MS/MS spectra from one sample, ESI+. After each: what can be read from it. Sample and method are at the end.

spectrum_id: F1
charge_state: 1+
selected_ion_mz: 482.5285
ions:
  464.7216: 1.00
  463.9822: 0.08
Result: Ion formula C32H68NO+; adduct and structure open. A better scan would help confirm this. RT 63.5 min.

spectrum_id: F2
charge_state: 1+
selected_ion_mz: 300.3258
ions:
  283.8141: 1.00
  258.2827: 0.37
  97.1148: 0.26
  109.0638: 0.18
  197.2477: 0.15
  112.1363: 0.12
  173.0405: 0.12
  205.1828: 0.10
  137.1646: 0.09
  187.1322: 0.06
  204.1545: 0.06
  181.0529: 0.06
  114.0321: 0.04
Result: Ion formula probably C19H42NO+. A better scan would help confirm this. Some main peaks are unassigned, so the spectrum may be mixed. RT 63.6 min.

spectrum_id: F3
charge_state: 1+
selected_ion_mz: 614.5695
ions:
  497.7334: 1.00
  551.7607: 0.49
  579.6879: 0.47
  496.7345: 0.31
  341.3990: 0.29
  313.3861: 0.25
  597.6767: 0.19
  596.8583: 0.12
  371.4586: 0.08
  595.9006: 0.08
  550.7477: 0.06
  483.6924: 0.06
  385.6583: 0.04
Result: Reads as inorganic or metal-containing ion. RT 63.8 min.

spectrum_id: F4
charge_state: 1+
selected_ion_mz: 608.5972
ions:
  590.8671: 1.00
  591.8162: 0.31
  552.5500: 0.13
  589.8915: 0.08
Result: Reads as inorganic or metal-containing ion. RT 63.4 min.

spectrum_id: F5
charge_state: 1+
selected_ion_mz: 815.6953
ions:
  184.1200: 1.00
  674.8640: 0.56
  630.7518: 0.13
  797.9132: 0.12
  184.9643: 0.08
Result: Ion formula probably C47H96N2O6P+. A better scan would help confirm this. RT 63.5 min.

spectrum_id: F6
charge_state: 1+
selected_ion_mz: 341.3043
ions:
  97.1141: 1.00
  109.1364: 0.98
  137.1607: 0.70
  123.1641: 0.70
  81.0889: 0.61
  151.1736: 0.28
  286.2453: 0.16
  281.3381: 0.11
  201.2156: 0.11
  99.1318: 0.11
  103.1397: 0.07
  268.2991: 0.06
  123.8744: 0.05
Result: Ion formula C21H41O3+; adduct and structure open. A better scan would help confirm this. Some main peaks are unassigned, so the spectrum may be mixed. RT 63.7 min.

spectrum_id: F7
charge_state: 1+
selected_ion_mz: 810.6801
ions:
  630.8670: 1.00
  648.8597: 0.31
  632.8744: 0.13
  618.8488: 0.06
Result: Ion formula probably C48H92NO8+. Some main peaks are unassigned, so the spectrum may be mixed. RT 63.3 min.

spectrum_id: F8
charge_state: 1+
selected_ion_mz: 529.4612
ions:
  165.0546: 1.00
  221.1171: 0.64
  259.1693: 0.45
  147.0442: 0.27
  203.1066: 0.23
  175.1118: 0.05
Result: [M+H]+ of C35H60O3; a weak lead is CCCCCCCCCCCCCCCCCCOC(=O)C=Cc1cc(C(C)(C)C)c(O)c(C(C)(C)C)c1 or something close to it. Class: Fatty Acyls. RT 63.7 min.
Structure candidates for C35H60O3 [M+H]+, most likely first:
0.70 CCCCCCCCCCCCCCCCCCOC(=O)C=Cc1cc(C(C)(C)C)c(O)c(C(C)(C)C)c1
0.30 not listed
Fragment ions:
147.0442 C9H7O2+
165.0546 C9H9O3+
175.1118 C12H15O+
203.1066 C13H15O2+
221.1171 C13H17O3+
259.1693 C17H23O2+

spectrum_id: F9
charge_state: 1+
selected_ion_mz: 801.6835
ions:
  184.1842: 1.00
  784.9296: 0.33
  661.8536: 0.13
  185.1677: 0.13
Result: Ion formula probably C46H94N2O6P+. A better scan would help confirm this. Some main peaks are unassigned, so the spectrum may be mixed. RT 63.3 min.

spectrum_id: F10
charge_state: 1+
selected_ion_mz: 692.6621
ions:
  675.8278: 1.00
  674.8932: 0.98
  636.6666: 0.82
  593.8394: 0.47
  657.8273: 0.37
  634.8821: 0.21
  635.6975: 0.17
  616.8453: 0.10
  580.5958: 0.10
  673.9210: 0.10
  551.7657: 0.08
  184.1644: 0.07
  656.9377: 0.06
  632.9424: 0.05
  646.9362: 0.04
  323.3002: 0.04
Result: Reads as inorganic or metal-containing ion. RT 63.4 min.

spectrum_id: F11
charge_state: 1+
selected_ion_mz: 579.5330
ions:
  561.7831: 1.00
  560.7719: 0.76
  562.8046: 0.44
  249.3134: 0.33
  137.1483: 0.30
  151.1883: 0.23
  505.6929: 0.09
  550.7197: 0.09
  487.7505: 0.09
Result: Reads as inorganic or metal-containing ion. RT 63.8 min.

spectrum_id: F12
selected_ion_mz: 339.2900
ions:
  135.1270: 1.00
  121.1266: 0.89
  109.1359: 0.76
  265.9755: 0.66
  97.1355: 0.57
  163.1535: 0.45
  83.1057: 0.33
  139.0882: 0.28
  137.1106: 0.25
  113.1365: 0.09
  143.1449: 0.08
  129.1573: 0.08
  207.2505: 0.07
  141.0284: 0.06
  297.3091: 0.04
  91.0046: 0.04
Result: Ion formula probably C21H39O3+. A better scan would help confirm this. Some main peaks are unassigned, so the spectrum may be mixed. RT 63.8 min.

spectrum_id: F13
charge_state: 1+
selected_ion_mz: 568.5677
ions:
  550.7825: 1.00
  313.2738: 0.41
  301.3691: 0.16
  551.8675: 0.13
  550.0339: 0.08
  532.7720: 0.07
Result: Ion formula C36H74NO3+; adduct and structure open. A better scan would help confirm this. RT 63.6 min.

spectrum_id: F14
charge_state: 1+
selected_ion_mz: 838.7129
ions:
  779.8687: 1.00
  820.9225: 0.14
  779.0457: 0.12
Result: Ion formula probably C50H96NO8+. This ion alone may not settle the call. Some main peaks are unassigned, so the spectrum may be mixed. RT 63.8 min.

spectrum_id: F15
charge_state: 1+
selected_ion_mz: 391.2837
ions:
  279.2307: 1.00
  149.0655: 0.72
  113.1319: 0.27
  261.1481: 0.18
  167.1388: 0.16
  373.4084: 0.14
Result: Ion formula probably C24H39O4+. RT 63.5 min.
Fragment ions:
113.1319 C8H17+
261.1481 C16H21O3+
279.2307 C18H31O2+

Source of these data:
Sample origin: Homo sapiens
MS platform: LTQ Orbitrap Velos
Time: 0 h
Treatment: mock infection
Material: primary human airway epithelial cells
Method: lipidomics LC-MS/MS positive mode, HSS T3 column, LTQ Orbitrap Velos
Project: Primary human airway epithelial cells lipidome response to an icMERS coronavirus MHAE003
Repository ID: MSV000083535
